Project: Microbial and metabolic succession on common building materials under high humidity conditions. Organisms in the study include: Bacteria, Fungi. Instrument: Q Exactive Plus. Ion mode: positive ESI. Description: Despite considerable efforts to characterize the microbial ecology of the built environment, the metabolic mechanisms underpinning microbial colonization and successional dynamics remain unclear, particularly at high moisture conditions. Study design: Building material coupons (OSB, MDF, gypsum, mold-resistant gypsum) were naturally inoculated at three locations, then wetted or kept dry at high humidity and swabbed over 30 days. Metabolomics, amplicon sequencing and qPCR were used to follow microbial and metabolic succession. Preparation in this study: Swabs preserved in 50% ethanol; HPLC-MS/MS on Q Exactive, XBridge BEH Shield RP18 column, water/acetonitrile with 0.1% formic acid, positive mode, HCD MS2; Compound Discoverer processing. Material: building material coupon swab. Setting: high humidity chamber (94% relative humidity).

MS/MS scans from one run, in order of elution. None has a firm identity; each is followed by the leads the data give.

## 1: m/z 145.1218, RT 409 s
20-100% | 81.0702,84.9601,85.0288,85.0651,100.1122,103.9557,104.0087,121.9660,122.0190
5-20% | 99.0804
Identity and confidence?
Likely formula C8H16O2 ([M+H]+, ion C8H17O2+). Some main peaks are unassigned, so the spectrum may be mixed.

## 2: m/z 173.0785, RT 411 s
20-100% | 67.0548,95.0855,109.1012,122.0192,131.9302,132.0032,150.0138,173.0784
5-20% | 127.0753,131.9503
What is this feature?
Ion formula probably C6H14NaO4+. This spectrum alone may not be enough to confirm it. Some main peaks are unassigned, so the spectrum may be mixed.

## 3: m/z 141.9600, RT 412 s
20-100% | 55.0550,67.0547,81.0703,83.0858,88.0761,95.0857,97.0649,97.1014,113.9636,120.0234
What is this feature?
No confident formula. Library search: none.

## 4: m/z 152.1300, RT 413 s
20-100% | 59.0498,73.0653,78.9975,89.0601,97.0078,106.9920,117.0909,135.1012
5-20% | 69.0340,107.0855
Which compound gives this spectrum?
Low-mass fragments fit 107.0855 C8H11+. No confident formula. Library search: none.

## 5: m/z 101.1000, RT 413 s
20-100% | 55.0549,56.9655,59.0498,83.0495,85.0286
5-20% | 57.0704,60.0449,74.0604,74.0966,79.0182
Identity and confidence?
No confident formula. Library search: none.

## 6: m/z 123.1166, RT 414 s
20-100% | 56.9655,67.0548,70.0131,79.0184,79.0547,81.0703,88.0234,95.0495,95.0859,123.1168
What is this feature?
Ion formula C9H15+; adduct and structure open. A better scan would help confirm this.

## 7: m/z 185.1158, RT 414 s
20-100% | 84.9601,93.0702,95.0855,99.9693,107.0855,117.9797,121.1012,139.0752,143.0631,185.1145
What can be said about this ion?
Ion formula probably C10H17O3+. A better scan would help confirm this. Some main peaks are unassigned, so the spectrum may be mixed.

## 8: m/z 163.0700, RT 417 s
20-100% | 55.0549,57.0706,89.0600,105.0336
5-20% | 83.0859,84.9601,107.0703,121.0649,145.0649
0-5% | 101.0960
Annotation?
Low-mass fragments fit 107.0703 C4H11O3+, 89.0600 C4H9O2+. No confident formula. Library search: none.

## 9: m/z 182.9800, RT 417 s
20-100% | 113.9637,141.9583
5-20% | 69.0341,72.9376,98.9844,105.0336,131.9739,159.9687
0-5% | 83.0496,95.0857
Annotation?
Reads as inorganic or metal-containing ion.

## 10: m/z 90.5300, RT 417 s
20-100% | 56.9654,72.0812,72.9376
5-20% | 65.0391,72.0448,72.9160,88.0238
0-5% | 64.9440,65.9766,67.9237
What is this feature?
No confident formula. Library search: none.

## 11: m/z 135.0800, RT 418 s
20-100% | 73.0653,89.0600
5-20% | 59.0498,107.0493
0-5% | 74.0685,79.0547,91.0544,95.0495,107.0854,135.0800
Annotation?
Ion formula C9H11O+; adduct and structure open.

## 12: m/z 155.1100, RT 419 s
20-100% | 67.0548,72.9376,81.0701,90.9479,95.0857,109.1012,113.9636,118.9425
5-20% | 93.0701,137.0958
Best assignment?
No confident formula. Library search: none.

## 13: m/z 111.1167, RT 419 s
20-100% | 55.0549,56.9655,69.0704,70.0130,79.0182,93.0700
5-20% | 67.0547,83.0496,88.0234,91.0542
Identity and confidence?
Ion formula C8H15+; adduct and structure open. A better scan would help confirm this.

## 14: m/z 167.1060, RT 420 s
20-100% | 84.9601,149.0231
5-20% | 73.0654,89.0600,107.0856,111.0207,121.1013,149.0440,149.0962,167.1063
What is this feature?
Likely formula C10H14O2 ([M+H]+, ion C10H15O2+). Some main peaks are unassigned, so the spectrum may be mixed.

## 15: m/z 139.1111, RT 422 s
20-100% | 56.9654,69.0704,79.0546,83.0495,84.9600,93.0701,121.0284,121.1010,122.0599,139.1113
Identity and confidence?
Ion formula C9H15O+; adduct and structure open.
Peak formulas, by exact mass: 139.1113 precursor; 121.1010 C9H13+ (loss of H2O); 93.0701 C7H9+ (loss of C2H6O); 83.0495 C5H7O+ (loss of C4H8); 79.0546 C6H7+ (loss of C3H8O); 69.0704 C5H9+ (loss of C4H6O)
Candidates for C9H14O [M+H]+, with the chance of each: Trans,cis-2,6-Nonadienal, CCC=CCCC=CC=O (14%); 7-methyloct-6-en-1-yn-3-ol, C#CC(O)CCC=C(C)C (5%); CC(C)C1C=CC(=O)CC1 (5%); none of these (76%)

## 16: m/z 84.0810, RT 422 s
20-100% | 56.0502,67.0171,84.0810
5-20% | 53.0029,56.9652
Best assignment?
Ion formula probably C5H10N+.
Peak formulas, by exact mass: 84.0810 precursor; 56.0502 C3H6N+ (loss of C2H4)
Candidates for C5H9N [M+H]+, with the chance of each: Pentanenitrile, CCCCC#N (34%); none of these (66%)

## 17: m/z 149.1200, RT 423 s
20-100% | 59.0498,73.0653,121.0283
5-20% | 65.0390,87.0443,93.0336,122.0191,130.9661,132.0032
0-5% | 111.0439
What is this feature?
No confident formula. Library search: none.

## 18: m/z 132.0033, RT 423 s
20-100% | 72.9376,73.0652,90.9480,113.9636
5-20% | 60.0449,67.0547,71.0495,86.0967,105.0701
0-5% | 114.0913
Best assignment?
No confident formula. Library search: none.

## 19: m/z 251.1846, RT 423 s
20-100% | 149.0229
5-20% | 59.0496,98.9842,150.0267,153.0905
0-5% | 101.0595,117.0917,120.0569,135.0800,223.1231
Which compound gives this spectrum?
Ion formula probably C12H27O5+. This spectrum alone may not be enough to confirm it. Some main peaks are unassigned, so the spectrum may be mixed.

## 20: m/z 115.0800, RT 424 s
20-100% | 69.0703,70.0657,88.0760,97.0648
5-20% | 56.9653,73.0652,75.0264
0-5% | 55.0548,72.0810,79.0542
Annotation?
No confident formula. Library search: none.

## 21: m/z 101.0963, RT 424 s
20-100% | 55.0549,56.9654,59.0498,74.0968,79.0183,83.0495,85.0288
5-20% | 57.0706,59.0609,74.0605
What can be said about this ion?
Ion formula C6H13O+; adduct and structure open. A better scan would help confirm this. Some main peaks are unassigned, so the spectrum may be mixed.

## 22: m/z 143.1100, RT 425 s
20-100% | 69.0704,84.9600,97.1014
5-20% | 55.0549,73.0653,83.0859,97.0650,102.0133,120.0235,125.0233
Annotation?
No confident formula. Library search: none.

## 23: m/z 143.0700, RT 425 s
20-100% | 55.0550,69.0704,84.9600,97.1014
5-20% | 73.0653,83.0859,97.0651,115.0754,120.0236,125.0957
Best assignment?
Likely formula C7H10O3 ([M+H]+, ion C7H11O3+). Some main peaks are unassigned, so the spectrum may be mixed.

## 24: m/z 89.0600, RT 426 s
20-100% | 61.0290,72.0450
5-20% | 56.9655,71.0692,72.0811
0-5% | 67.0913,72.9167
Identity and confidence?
Precursor loses C2H4 to 61.0290. Low-mass fragments fit 61.0290 C2H5O2+. No confident formula. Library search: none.

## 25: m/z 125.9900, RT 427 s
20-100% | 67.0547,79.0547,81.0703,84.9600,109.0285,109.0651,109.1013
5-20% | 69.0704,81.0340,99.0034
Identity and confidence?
No confident formula. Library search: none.

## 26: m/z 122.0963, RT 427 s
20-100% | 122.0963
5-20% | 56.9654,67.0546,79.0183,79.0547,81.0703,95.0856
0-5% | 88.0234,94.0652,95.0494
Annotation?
Ion formula C8H12N+; adduct and structure open. A better scan would help confirm this.
Peak formulas, by exact mass: 122.0963 precursor; 95.0856 C7H11+ (loss of HCN); 94.0652 C6H8N+ (loss of C2H4); 81.0703 C6H9+ (loss of C2H3N); 79.0547 C6H7+ (loss of C2H5N); 67.0546 C5H7+ (loss of C3H5N)

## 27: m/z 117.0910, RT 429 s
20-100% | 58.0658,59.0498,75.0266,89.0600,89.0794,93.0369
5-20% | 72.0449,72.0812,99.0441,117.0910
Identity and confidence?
Likely formula C6H12O2 ([M+H]+, ion C6H13O2+). Some main peaks are unassigned, so the spectrum may be mixed.

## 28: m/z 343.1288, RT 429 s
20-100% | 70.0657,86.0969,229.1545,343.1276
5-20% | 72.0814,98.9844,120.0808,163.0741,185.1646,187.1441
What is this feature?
Low-mass fragments fit 120.0808 C8H10N+, 86.0969 C5H12N+, 70.0657 C4H8N+. No confident formula. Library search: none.

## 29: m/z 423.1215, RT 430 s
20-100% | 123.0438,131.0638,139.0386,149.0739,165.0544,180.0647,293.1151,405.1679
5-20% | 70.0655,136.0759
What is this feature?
Low-mass fragments fit 139.0386 C7H7O3+, 136.0759 C8H10NO+, 123.0438 C7H7O2+, 70.0655 C4H8N+. No confident formula. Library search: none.

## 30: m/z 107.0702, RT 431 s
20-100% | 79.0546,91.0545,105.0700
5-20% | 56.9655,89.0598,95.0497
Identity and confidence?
Ion formula C4H11O3+; adduct and structure open. A better scan would help confirm this. Some main peaks are unassigned, so the spectrum may be mixed.

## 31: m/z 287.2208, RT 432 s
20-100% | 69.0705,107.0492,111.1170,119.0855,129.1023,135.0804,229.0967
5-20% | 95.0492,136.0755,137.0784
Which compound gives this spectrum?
Low-mass fragments fit 111.1170 C8H15+. No confident formula. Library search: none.

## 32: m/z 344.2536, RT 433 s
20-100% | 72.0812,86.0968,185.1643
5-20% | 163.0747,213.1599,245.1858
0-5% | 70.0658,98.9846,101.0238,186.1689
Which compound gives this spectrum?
Tentatively Val-Leu-Ile, CCC(C)C(NC(=O)C(CC(C)C)NC(=O)C(N)C(C)C)C(=O)O or a related isomer (C17H33N3O4, [M+H]+). Likely class: Polypeptides.
Peak formulas, by exact mass: 245.1858 C12H25N2O3+ (loss of C5H9NO); 213.1599 C11H21N2O2+; 185.1643 C10H21N2O+; 163.0747 C10H11O2+; 86.0968 C5H12N+; 72.0812 C4H10N+
Candidates for C17H33N3O4 [M+H]+, with the chance of each: Val-Ile-Ile, CCC(C)C(NC(=O)C(NC(=O)C(N)C(C)C)C(C)CC)C(=O)O (6%); Val-Ile-Leu, CCC(C)C(NC(=O)C(N)C(C)C)C(=O)NC(CC(C)C)C(=O)O (4%); Val-Leu-Ile, CCC(C)C(NC(=O)C(CC(C)C)NC(=O)C(N)C(C)C)C(=O)O (3%); none of these (87%)

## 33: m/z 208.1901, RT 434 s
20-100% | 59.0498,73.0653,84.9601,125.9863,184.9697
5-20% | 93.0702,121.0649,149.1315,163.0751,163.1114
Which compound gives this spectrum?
Ion formula probably C10H26NO3+. A better scan would help confirm this. Some main peaks are unassigned, so the spectrum may be mixed.

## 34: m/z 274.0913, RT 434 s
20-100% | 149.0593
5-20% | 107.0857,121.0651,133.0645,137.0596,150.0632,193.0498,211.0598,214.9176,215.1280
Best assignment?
Likely formula C11H12O7 ([M+NH4]+, ion C11H16NO7+).
Peak formulas, by exact mass: 211.0598 C10H11O5+ (loss of CH5NO2); 193.0498 C10H9O4+ (loss of CH7NO3); 149.0593 C9H9O2+; 137.0596 C8H9O2+; 133.0645 C9H9O+; 121.0651 C8H9O+; 107.0857 C8H11+
